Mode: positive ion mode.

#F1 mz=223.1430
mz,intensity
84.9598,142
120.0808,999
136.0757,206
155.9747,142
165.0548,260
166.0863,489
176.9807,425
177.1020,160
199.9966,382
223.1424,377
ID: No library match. Formula: undetermined. Precursor loses C2H6O to 177.1020. Low-mass fragments fit 166.0863 C9H12NO2+, 136.0757 C8H10NO+, 120.0808 C8H10N+. Possible markers: 136.0757 (tyrosine immonium), 120.0808 (phenylalanine immonium). Elutes at 1.1 min.

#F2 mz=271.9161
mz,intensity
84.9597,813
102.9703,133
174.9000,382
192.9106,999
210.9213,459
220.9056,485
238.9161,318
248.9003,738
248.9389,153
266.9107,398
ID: Reads as inorganic or metal-containing ion. Elutes at 1.1 min.

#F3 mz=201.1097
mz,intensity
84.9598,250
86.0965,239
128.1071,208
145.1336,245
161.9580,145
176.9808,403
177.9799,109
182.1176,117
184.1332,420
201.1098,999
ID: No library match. Formula: undetermined. Low-mass fragments fit 128.1071 C7H14NO+. Elutes at 1.1 min.

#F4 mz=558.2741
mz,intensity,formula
85.0286,243,C4H5O2+
97.0283,150,C5H5O2+
101.0597,230,C5H9O2+
118.0860,140,C5H12NO2+
143.0700,303,C7H11O3+
196.0966,135,C10H14NO3+
216.1238,362,C10H18NO4+
234.1335,118,C10H20NO5+
244.1174,278,C11H18NO5+
262.1284,999,C11H20NO6+
ID: Likely formula C23H43NO14 ([M+H]+, ion C23H44NO14+). Elutes at 1.1 min.

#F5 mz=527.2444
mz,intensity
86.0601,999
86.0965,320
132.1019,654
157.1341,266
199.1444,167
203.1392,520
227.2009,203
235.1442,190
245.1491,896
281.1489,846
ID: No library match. Ranked ion formulas (unconfirmed): C21H39N2O13+ (95% of fragment height). Assuming C21H39N2O13+: peaks explained: 281.1489 C14H21N2O4+, 245.1491 C11H21N2O4+, 235.1442 C13H19N2O2+, 227.2009 C14H27O2+, 203.1392 C9H19N2O3+, 199.1444 C10H19N2O2+, 157.1341 C8H17N2O+, 132.1019 C6H14NO2+, 86.0965 C5H12N+, 86.0601 C4H8NO+. Precursor loses C12H20O10 to 203.1392. Elutes at 1.1 min.

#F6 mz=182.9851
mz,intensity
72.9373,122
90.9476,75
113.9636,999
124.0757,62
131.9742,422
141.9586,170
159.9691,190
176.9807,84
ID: Reads as inorganic or metal-containing ion. Elutes at 1.1 min.

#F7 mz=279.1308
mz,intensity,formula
70.0654,999,C4H8N+
87.0440,175,C4H7O2+
89.0597,135,C4H9O2+
103.0390,441,C4H7O3+
116.0706,414,C5H10NO2+
120.0808,198,C8H10N+
136.0757,361,C8H10NO+
164.0931,570,
204.0440,221,
279.1337,266,C12H20N2NaO4+ (precursor)
ID: Best ion formula, uncertain: C12H20N2NaO4+. This ion alone may not settle the call. Elutes at 1.1 min.

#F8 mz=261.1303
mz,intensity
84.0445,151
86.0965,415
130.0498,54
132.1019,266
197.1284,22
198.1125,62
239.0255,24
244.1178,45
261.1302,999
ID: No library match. Formula: undetermined. Low-mass fragments fit 132.1019 C6H14NO2+, 86.0965 C5H12N+, 84.0445 C4H6NO+. Possible markers: 86.0965 (leucine or isoleucine immonium), 84.0445 (glutamate or glutamine fragment). Elutes at 1.0 min.

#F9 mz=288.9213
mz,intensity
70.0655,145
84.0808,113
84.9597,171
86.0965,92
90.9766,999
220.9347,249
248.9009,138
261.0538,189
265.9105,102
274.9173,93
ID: Reads as inorganic or metal-containing ion. This scan alone may not settle the call. Elutes at 1.1 min.

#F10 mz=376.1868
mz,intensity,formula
70.0654,999,C4H8N+
86.0965,196,C5H12N+
114.0913,595,C6H12NO+
116.0705,594,C5H10NO2+
136.0759,350,C8H10NO+
213.1232,607,C10H17N2O3+
233.1282,361,C13H17N2O2+
257.1499,451,C12H21N2O4+
261.1223,314,
347.8570,296,
ID: Likely formula C19H25N3O5 ([M+H]+, ion C19H26N3O5+). Elutes at 1.1 min.
Structure candidates for C19H25N3O5 [M+H]+, most likely first: Tyr-Pro-Pro, NC(Cc1ccc(O)cc1)C(=O)N1CCCC1C(=O)N1CCCC1C(=O)O: 0.20 | Pro-Tyr-Pro, O=C(NC(Cc1ccc(O)cc1)C(=O)N1CCCC1C(=O)O)C1CCCN1: 0.08 | NC(Cc1cccc(O)c1)C(=O)N1CCCC1C(=O)N1CCCC1C(=O)O (in silico): 0.03 | other: 0.69

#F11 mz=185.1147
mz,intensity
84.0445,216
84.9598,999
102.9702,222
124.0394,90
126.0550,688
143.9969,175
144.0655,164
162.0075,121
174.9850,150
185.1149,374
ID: Composition C8H18NaO3+; not identified further. This ion alone may not settle the call. Some main peaks are unassigned, so the spectrum may be mixed. Elutes at 0.9 min.

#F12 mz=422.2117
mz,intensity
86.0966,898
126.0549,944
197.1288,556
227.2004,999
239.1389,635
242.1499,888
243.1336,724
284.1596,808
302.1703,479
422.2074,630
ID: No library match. Formula: undetermined. Low-mass fragments fit 126.0549 C6H8NO2+, 86.0966 C5H12N+. Possible markers: 86.0966 (leucine or isoleucine immonium). Elutes at 0.9 min.

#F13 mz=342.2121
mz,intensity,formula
87.0440,269,C4H7O2+
89.0597,509,C4H9O2+
103.0390,999,C4H7O3+
133.0858,333,
147.0652,204,C6H11O4+
191.0920,211,
279.1449,270,
297.1538,383,C12H25O8+ loss of C2H7N
314.8808,848,
332.8939,314,
ID: Likely formula C14H28O8 ([M+NH4]+, ion C14H32NO8+). This scan alone may not settle the call. Elutes at 1.0 min.

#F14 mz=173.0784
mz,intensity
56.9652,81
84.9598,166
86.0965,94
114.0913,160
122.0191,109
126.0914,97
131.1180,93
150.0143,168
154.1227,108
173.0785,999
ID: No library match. Formula: undetermined. Elutes at 1.1 min.

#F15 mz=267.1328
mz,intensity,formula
72.0810,736,C4H10N+
74.0603,926,C3H8NO+
113.9636,349,
120.0807,999,C8H10N+
131.9741,151,
137.0597,614,C8H9O2+
166.0864,454,C9H12NO2+
179.0703,222,C10H11O3+ loss of C3H8N2O
244.9358,318,
250.1436,983,
ID: [M+H]+ of C13H18N2O4; probably H-Thr-Phe-OH, CC(O)C(N)C(=O)NC(Cc1ccccc1)C(=O)O or a near isomer. Class: Carboxylic acids and derivatives. Elutes at 1.1 min.
Structure candidates for C13H18N2O4 [M+H]+, most likely first: H-Thr-Phe-OH, CC(O)C(N)C(=O)NC(Cc1ccccc1)C(=O)O: 0.79 | other: 0.21

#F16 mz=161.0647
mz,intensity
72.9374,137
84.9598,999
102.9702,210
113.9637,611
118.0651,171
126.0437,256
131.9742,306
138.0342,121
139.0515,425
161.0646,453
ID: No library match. Formula: undetermined. Elutes at 1.1 min.

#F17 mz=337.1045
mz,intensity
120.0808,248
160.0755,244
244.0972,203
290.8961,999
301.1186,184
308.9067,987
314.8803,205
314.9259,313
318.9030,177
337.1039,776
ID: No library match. Formula: undetermined. Low-mass fragments fit 120.0808 C8H10N+. Possible markers: 120.0808 (phenylalanine immonium). Elutes at 1.1 min.

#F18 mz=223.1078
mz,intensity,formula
73.0286,87,C3H5O2+
117.0548,66,C5H9O3+
120.0808,999,C8H10N+
155.9747,82,
165.0547,363,C9H9O3+ loss of C2H6N2
166.0863,470,C9H12NO2+ loss of C2H3NO
176.9802,262,
177.1023,153,C10H13N2O+ loss of CH2O2
199.9966,257,
201.0069,78,
ID: Tentatively Glycyl-phenylalanine, NCC(=O)NC(Cc1ccccc1)C(=O)O or a related isomer (C11H14N2O3, [M+H]+). Class: Carboxylic acids and derivatives. Elutes at 1.0 min.
Structure candidates for C11H14N2O3 [M+H]+, most likely first: Glycyl-phenylalanine, NCC(=O)NC(Cc1ccccc1)C(=O)O: 0.58 | other: 0.42

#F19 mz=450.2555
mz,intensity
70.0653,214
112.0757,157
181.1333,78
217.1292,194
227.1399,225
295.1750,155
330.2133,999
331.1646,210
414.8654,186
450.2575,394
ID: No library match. Formula: undetermined. Low-mass fragments fit 112.0757 C6H10NO+, 70.0653 C4H8N+. Possible markers: 70.0653 (proline immonium). Elutes at 1.0 min.

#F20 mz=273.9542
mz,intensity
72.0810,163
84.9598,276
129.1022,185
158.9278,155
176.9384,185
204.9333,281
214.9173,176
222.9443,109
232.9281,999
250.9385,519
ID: Reads as inorganic or metal-containing ion. Elutes at 1.1 min.

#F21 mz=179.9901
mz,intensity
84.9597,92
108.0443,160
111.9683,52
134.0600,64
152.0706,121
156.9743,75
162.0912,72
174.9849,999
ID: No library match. Formula: undetermined. Elutes at 1.1 min.

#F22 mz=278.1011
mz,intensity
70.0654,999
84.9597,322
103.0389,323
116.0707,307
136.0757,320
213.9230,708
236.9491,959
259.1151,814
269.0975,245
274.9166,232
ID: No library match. Formula: undetermined. Low-mass fragments fit 136.0757 C8H10NO+, 116.0707 C5H10NO2+, 103.0389 C4H7O3+, 70.0654 C4H8N+. Possible markers: 136.0757 (tyrosine immonium), 70.0654 (proline immonium). Elutes at 1.0 min.

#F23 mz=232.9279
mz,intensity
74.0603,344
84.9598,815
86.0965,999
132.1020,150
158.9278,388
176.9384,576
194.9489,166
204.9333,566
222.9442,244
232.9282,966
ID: Reads as inorganic or metal-containing ion. Elutes at 1.1 min.

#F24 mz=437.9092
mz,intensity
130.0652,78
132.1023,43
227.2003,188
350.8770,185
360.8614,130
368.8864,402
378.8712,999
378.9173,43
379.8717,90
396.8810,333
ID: Reads as inorganic or metal-containing ion. Elutes at 1.0 min.

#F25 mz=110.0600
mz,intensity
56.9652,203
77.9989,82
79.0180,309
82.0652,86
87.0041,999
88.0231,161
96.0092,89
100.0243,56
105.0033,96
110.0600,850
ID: Best ion formula, uncertain: C6H8NO+. This scan alone may not settle the call. Some main peaks are unassigned, so the spectrum may be mixed. Elutes at 1.0 min.

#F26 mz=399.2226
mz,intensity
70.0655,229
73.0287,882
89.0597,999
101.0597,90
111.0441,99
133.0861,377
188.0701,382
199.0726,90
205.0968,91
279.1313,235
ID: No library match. Formula: undetermined. Low-mass fragments fit 111.0441 C6H7O2+, 101.0597 C5H9O2+, 89.0597 C4H9O2+, 73.0287 C3H5O2+, 70.0655 C4H8N+. Possible markers: 89.0597 (polyethylene glycol unit), 70.0655 (proline immonium). Elutes at 1.0 min.

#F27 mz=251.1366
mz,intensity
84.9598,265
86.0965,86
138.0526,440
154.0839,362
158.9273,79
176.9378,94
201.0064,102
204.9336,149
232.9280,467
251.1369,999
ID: Likely formula C11H20N2O3 ([M+Na]+, ion C11H20N2NaO3+). Elutes at 1.0 min.

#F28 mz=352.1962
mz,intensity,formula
86.0967,315,C5H12N+
97.0286,240,C5H5O2+
112.0395,276,C5H6NO2+
113.0598,294,C6H9O2+
120.0811,360,C8H10N+
201.0997,309,
258.1332,716,C12H20NO5+ loss of C3H10O3
288.1803,303,C14H26NO5+ loss of CH2O2 + H2O
316.1752,999,C15H26NO6+ loss of 2 H2O
334.1864,343,C15H28NO7+ loss of H2O
ID: Likely formula C15H29NO8 ([M+H]+, ion C15H30NO8+). Elutes at 1.0 min.

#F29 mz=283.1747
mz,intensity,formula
57.0703,77,C4H9+
69.0703,77,C5H9+
71.0858,72,C5H11+
87.0441,68,C4H7O2+
89.0597,999,C4H9O2+
103.0390,156,C4H7O3+
105.0699,164,C8H9+
133.0859,420,
239.1490,124,C10H23O6+ loss of C2H4O
266.1384,331,
ID: Likely Hexaethylene glycol, OCCOCCOCCOCCOCCOCCO (C12H26O7, [M+H]+). Class: Organooxygen compounds. Elutes at 1.0 min.
Structure candidates for C12H26O7 [M+H]+, most likely first: Hexaethylene glycol, OCCOCCOCCOCCOCCOCCO: 0.76 | other: 0.24

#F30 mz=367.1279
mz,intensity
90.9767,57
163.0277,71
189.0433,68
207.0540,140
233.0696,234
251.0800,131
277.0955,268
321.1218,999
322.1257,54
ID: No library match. Ranked ion formulas (unconfirmed): C12H23N4O7S+ (65% of fragment height); C16H25NaO6P+ (68% of fragment height). Precursor loses CH2O2 to 321.1218. Elutes at 1.1 min.

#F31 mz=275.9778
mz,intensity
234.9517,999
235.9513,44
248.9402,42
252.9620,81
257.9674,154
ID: Reads as inorganic or metal-containing ion. Elutes at 1.0 min.

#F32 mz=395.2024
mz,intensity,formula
86.0965,412,C5H12N+
98.0600,66,C5H8NO+
116.0705,111,C5H10NO2+
128.1070,999,C7H14NO+
132.1018,85,C6H14NO2+
229.1549,73,C11H21N2O3+
233.1497,200,C10H21N2O4+
257.1496,116,C12H21N2O4+
275.1599,438,C12H23N2O5+
311.1591,80,C15H23N2O5+ loss of CH8O4
ID: Best ion formula, uncertain: C16H31N2O9+. Elutes at 1.0 min.

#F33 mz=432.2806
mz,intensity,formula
86.0967,96,
89.0597,999,C4H9O2+
133.0859,637,
177.1120,155,C8H17O4+
287.0914,89,
415.2547,80,C18H39O10+ loss of NH3
ID: Likely Nonaethylene glycol, OCCOCCOCCOCCOCCOCCOCCOCCOCCO (C18H38O10, [M+NH4]+). Class: Organooxygen compounds. Elutes at 1.1 min.
Structure candidates for C18H38O10 [M+NH4]+, most likely first: Nonaethylene glycol, OCCOCCOCCOCCOCCOCCOCCOCCOCCO: 0.86 | other: 0.14

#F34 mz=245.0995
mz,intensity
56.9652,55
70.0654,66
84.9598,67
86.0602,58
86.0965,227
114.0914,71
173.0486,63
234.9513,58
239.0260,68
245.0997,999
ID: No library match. Formula: undetermined. Low-mass fragments fit 114.0914 C6H12NO+, 86.0965 C5H12N+, 86.0602 C4H8NO+, 70.0654 C4H8N+. Possible markers: 86.0965 (leucine or isoleucine immonium), 70.0654 (proline immonium). Elutes at 0.9 min.

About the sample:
Species: Homo sapiens
MS platform: Q Exactive
Study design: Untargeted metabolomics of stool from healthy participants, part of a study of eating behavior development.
Material: stool
Extract: ethanol-water (9:1)
Method: C18 RP-UHPLC, Q Exactive, positive mode
Clinical group: healthy
Dataset: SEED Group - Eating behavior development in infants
Keywords: Metabolomics
